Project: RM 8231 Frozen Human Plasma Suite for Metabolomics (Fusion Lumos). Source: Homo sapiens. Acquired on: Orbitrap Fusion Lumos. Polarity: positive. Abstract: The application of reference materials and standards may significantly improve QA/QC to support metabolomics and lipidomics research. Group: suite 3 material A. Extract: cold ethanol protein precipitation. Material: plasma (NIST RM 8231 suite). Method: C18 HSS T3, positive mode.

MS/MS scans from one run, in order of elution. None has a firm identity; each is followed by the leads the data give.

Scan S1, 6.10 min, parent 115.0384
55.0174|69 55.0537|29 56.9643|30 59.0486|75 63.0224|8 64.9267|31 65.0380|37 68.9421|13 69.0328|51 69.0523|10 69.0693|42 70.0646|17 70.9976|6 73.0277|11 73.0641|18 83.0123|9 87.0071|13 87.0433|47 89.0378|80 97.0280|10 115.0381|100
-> Precursor loses CO to 87.0433, C2H4 to 87.0071, CH2O2 to 69.0328, C2H4O2 to 55.0174. Small ions: 97.0280 C5H5O2+, 87.0433 C4H7O2+, 87.0071 C3H3O3+, 83.0123 C4H3O2+, 73.0277 C3H5O2+, 69.0328 C4H5O+, 65.0380 C5H5+, 63.0224 C5H3+, 59.0486 C3H7O+, 55.0537 C4H7+, 55.0174 C3H3O+.

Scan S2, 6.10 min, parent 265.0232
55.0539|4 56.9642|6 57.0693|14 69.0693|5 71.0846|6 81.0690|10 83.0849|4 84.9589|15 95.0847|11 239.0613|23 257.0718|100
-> Small ions: 57.0693 C4H9+.

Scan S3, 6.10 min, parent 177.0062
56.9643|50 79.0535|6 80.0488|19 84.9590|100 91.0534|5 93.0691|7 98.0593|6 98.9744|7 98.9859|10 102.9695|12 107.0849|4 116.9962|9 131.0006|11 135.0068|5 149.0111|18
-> Reads as calcium adduct ion (CaC4H9O5+).

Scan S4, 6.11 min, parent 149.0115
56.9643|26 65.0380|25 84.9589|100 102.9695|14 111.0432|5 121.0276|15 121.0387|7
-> Reads as iron adduct ion (FeCH9N4O+). This scan alone may not settle the call.

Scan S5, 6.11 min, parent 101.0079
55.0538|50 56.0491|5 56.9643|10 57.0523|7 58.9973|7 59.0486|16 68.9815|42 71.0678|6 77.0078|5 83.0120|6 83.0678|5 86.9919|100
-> Reads as magnesium adduct ion (MgC2H5O3+).

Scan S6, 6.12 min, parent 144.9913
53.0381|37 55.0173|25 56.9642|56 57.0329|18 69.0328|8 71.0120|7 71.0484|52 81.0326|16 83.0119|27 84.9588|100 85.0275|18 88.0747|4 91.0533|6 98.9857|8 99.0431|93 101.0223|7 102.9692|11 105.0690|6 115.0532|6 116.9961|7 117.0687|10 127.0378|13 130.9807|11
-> Small ions: 83.0119 C4H3O2+, 71.0120 C3H3O2+.

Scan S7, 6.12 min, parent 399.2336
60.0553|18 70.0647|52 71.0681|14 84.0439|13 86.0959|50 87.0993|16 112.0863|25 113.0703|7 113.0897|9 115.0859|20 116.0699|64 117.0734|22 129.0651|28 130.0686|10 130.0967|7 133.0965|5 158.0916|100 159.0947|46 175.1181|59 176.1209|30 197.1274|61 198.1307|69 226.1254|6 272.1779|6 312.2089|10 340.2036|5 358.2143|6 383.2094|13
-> Likely Pyroglutamylisoleucylarginine, CCC(C)C(NC(=O)C1CCC(=O)N1)C(=O)NC(CCCN=C(N)N)C(=O)O or a close isomer (C17H30N6O5, [M+H]+). Likely class: Polypeptides.
Candidates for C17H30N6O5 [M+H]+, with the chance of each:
  Pyroglutamylisoleucylarginine, CCC(C)C(NC(=O)C1CCC(=O)N1)C(=O)NC(CCCN=C(N)N)C(=O)O, p=16%
  not listed, p=84%
Peaks:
  m/z 70.0647 C4H8N+
  m/z 84.0439 C4H6NO+
  m/z 86.0959 C5H12N+
  m/z 112.0863 C5H10N3+
  m/z 113.0703 C5H9N2O+
  m/z 115.0859 C5H11N2O+
  m/z 116.0699 C5H10NO2+
  m/z 129.0651 C5H9N2O2+
  m/z 130.0967 C5H12N3O+
  m/z 133.0965 C5H13N2O2+
  m/z 158.0916 C6H12N3O2+
  m/z 175.1181 C6H15N4O2+
  m/z 197.1274 C10H17N2O2+

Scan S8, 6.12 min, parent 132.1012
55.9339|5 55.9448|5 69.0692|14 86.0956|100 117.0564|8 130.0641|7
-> [M+H]+ of C6H13NO2; a weak lead is Isoleucine, CCC(C)C(N)C(=O)O or something close to it. Likely class: Carboxylic acids and derivatives.
Candidates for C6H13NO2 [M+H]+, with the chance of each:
  Isoleucine, CCC(C)C(N)C(=O)O, p=53%
  Leucine, CC(C)CC(N)C(=O)O, p=5%
  not listed, p=42%
Peaks:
  m/z 69.0692 C5H9+ (CH5NO2 lost)
  m/z 86.0956 C5H12N+ (CH2O2 lost)

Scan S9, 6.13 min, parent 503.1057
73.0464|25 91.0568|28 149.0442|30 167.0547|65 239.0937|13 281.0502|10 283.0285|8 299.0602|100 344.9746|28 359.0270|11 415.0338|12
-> Reads as siloxane background ion.

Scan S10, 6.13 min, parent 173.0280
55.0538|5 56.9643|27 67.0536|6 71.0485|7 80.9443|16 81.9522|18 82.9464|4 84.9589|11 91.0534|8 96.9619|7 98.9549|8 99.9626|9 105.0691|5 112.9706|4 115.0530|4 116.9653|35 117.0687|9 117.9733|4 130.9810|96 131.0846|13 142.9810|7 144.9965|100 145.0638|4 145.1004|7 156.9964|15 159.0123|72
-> Reads as inorganic or metal-containing ion. This scan alone may not settle the call.

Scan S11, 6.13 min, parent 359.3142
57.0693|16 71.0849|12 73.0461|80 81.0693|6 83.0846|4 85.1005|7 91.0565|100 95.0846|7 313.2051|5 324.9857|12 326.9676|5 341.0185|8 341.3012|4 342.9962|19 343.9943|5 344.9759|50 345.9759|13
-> Composition C21H43O4+; not identified further. Some main peaks are unassigned, so the spectrum may be mixed.

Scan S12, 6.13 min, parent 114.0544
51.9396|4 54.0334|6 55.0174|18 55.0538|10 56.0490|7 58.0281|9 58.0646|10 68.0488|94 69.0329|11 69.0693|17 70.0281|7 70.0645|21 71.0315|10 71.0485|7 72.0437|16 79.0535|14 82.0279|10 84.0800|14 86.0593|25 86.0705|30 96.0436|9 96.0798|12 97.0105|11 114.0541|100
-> Ion C5H8NO2+, likely [M+H]+ of C5H7NO2; structure open.
Peaks:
  m/z 54.0334 C3H4N+ (C2H4O2 lost)
  m/z 55.0174 C3H3O+ (C2H5NO lost)
  m/z 55.0538 C4H7+ (CHNO2 lost)
  m/z 56.0490 C3H6N+ (C2H2O2 lost)
  m/z 58.0281 C2H4NO+ (C3H4O lost)
  m/z 58.0646 C3H8N+ (C2O2 lost)
  m/z 68.0488 C4H6N+ (CH2O2 lost)
  m/z 69.0329 C4H5O+ (CH3NO lost)
  m/z 70.0281 C3H4NO+ (C2H4O lost)
  m/z 70.0645 C4H8N+ (CO2 lost)
  m/z 71.0485 C4H7O+ (HNCO lost)
  m/z 72.0437 C3H6NO+ (C2H2O lost)
  m/z 82.0279 C4H4NO+ (CH4O lost)
  m/z 86.0593 C4H8NO+ (CO lost)
  m/z 96.0436 C5H6NO+ (H2O lost)
  m/z 114.0541 precursor

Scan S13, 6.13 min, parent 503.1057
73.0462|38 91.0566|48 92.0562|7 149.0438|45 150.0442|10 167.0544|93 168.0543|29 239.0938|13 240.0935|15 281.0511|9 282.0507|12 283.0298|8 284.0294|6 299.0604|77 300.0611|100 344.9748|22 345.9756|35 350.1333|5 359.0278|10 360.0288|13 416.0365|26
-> Reads as siloxane background ion.

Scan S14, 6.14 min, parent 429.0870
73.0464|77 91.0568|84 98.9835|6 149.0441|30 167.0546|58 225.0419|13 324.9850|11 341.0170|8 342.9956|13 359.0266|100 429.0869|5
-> Reads as siloxane background ion.

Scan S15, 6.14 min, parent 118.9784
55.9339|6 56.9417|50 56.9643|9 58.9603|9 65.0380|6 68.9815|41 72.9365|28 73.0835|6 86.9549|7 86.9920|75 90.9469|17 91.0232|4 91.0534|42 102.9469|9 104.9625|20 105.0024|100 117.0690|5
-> Reads as iron adduct ion (FeC2H7O2+).

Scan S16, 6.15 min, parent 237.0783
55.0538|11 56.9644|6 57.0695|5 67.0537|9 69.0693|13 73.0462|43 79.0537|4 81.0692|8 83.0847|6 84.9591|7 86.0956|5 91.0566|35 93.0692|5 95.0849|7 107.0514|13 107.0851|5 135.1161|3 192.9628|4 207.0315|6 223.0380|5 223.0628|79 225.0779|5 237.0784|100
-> Reads as siloxane background ion.

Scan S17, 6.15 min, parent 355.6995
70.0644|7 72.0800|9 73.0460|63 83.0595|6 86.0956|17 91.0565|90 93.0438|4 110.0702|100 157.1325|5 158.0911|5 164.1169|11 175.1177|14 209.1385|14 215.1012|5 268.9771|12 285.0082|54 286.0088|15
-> Small ions: 110.0702 C5H8N3+, 86.0956 C5H12N+, 83.0595 C4H7N2+, 72.0800 C4H10N+, 70.0644 C4H8N+.

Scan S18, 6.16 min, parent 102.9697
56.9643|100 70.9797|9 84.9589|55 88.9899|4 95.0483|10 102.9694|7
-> Reads as calcium adduct ion (CaCH3O3+).

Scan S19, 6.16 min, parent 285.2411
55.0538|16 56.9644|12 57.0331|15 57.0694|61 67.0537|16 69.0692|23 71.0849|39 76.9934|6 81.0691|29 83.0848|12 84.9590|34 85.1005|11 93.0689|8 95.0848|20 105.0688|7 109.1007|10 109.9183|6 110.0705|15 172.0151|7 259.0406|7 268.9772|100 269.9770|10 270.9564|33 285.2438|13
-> Composition C17H33O3+; not identified further.
Peaks:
  m/z 55.0538 C4H7+
  m/z 57.0331 C3H5O+
  m/z 57.0694 C4H9+
  m/z 67.0537 C5H7+
  m/z 69.0692 C5H9+
  m/z 71.0849 C5H11+
  m/z 81.0691 C6H9+
  m/z 83.0848 C6H11+
  m/z 85.1005 C6H13+
  m/z 93.0689 C7H9+
  m/z 95.0848 C7H11+
  m/z 105.0688 C8H9+
  m/z 109.1007 C8H13+
